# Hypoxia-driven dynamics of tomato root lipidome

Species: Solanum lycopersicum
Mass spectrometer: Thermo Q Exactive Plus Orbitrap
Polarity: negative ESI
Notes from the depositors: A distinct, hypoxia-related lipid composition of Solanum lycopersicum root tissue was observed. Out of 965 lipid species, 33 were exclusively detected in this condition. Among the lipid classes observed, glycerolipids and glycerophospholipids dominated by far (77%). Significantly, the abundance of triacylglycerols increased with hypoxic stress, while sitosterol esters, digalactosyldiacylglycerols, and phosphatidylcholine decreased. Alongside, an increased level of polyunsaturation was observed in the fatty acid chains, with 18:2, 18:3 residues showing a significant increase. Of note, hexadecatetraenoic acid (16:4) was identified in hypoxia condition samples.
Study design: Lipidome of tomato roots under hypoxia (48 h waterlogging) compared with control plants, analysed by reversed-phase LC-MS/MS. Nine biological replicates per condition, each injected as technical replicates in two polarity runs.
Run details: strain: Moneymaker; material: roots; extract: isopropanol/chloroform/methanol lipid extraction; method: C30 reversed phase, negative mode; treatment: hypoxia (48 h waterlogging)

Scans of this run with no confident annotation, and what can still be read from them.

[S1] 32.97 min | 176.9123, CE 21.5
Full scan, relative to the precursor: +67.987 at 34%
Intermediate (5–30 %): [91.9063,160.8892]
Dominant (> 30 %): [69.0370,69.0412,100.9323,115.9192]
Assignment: Likely inorganic or metal-containing ion. A better scan would help confirm this.

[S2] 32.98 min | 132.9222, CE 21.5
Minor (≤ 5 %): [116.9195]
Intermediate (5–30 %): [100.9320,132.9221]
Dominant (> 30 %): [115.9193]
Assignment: Likely inorganic or metal-containing ion. A better scan would help confirm this.

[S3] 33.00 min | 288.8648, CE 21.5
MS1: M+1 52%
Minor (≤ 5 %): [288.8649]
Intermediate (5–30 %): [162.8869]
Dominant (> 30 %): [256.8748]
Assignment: Likely inorganic or metal-containing ion.
